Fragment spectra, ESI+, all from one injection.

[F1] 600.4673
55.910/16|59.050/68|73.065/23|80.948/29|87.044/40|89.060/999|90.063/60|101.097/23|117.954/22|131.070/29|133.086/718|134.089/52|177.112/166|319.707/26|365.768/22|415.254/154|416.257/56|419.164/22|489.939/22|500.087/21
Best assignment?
Peaks explained: 415.254 C18H39O10+, 177.112 C8H17O4+, 133.086 C6H13O3+, 89.060 C4H9O2+. Likely Polidocanol, CCCCCCCCCCCCOCCOCCOCCOCCOCCOCCOCCOCCOCCO or a close isomer (C30H62O10, [M+NH4]+). Likely class: Organooxygen compounds. Eluted at 349 s.
Possible structures for C30H62O10 [M+NH4]+ (probability): Polidocanol, CCCCCCCCCCCCOCCOCCOCCOCCOCCOCCOCCOCCOCCO (84%); none of these (16%)

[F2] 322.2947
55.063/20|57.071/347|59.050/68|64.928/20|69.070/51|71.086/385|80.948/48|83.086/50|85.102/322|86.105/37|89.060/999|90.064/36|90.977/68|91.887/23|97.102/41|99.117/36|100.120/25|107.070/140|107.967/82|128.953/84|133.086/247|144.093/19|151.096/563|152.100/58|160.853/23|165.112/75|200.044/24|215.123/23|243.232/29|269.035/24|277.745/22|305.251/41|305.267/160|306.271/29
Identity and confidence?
Fragments: 151.096 C6H15O4+, 71.086 C5H11+. Likely 2-[2-(2-undecoxyethoxy)ethoxy]ethanol, CCCCCCCCCCCOCCOCCOCCO or a close isomer (C17H36O4, [M+NH4]+). Likely class: Organooxygen compounds. Eluted at 341 s.
Possible structures for C17H36O4 [M+NH4]+ (probability): 2-[2-(2-undecoxyethoxy)ethoxy]ethanol, CCCCCCCCCCCOCCOCCOCCO (71%); none of these (29%)

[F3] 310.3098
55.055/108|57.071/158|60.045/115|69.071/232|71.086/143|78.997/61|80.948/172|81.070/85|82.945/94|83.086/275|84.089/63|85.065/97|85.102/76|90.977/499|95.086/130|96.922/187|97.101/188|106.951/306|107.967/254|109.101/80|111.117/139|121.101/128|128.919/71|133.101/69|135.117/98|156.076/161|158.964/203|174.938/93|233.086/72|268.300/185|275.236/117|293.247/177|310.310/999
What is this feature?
Losses from the precursor: C2H2O to 268.300. Likely formula C20H39NO ([M+H]+, ion C20H40NO+). Eluted at 345 s.

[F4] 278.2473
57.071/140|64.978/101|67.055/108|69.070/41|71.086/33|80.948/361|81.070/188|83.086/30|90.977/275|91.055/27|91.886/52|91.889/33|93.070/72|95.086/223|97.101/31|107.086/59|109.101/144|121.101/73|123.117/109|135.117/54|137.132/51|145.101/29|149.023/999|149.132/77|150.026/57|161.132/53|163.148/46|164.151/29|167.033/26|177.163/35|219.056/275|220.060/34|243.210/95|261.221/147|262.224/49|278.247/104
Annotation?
Losses from the precursor: NH3 to 261.221. Ion formula probably C18H32NO+. Much of the strong signal is not assigned to this ion. Eluted at 348 s.

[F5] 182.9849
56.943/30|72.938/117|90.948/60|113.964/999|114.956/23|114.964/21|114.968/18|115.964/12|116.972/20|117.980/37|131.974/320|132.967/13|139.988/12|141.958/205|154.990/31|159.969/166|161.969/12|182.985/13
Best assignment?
Likely inorganic or metal-containing ion. Eluted at 345 s.

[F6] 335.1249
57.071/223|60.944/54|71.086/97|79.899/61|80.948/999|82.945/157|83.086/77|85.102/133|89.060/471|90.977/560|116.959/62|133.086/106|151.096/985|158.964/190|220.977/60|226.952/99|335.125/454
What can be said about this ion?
The ion is C19H20NaO4+. This ion alone may not settle the call. Eluted at 341 s.

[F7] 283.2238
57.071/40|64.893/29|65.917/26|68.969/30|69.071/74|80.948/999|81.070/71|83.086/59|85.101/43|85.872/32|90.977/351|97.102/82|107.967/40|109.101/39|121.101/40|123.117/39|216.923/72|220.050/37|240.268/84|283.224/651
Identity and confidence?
Ion formula probably C15H32NaO3+. This ion alone may not settle the call. Much of the strong signal is not assigned to this ion. Eluted at 343 s.

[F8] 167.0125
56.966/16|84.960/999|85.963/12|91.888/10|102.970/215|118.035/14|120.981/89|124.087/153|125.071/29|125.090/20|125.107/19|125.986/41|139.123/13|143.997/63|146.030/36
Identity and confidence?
Reads as calcium adduct ion (CaC5H7N2O2+). Eluted at 342 s.

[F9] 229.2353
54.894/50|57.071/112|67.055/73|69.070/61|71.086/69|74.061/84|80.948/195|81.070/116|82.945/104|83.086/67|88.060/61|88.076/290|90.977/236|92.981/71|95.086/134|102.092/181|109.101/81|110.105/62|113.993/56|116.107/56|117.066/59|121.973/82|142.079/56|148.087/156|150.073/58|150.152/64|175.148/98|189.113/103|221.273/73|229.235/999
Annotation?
The ion is C14H30NO+. What was isolated is the M+1 isotope of that ion. Eluted at 348 s.

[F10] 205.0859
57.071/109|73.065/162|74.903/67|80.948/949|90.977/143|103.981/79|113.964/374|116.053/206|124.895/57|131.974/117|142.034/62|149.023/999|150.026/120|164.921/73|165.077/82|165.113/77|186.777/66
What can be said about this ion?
Losses from the precursor: C4H8 to 149.023. The ion is C12H13O3+. This scan alone may not settle the call. Much of the strong signal is not assigned to this ion. Eluted at 346 s.

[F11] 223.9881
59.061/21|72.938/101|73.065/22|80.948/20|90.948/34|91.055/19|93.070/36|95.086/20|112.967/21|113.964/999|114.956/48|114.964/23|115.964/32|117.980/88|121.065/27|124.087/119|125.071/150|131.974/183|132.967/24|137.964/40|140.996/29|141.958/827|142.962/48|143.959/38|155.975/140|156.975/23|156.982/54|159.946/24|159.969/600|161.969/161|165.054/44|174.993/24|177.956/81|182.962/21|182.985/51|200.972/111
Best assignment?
Likely inorganic or metal-containing ion. Eluted at 344 s.

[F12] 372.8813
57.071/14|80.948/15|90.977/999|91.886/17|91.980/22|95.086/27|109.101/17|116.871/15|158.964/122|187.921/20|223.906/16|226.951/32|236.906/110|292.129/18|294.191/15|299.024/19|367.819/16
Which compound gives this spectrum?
Likely inorganic or metal-containing ion. Eluted at 346 s.

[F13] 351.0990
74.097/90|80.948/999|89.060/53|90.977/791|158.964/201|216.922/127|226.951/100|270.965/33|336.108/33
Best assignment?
Ion formula probably C19H20KO4+. This ion alone may not settle the call. Much of the strong signal is not assigned to this ion. Eluted at 342 s.

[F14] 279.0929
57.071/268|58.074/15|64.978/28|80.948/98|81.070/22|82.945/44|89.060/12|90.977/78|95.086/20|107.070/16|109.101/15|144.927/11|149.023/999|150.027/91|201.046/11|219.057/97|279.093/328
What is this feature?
The ion is C18H16OP+. Much of the strong signal is not assigned to this ion. Eluted at 341 s.

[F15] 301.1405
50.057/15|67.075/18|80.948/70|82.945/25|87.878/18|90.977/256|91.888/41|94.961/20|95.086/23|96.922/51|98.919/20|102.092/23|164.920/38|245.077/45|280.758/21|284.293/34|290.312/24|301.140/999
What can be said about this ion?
Losses from the precursor: C4H8 to 245.077. Ion formula probably C16H22NaO4+. This scan alone may not settle the call. Eluted at 343 s.

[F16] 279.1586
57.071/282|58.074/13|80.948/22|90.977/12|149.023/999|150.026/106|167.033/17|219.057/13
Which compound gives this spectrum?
Ranked ion formulas (unconfirmed): C16H23O4+ (score 0.59, explains 46%). Top candidate: [M+H]+ of C16H22O4. Under C16H23O4+: peaks explained: 149.023 C8H5O3+, 57.071 C4H9+. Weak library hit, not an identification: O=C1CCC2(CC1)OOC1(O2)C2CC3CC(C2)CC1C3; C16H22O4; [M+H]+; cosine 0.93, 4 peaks. Eluted at 342 s.

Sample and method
Source: Homo sapiens
Instrument: Q Exactive
Material: blood plasma
Dataset: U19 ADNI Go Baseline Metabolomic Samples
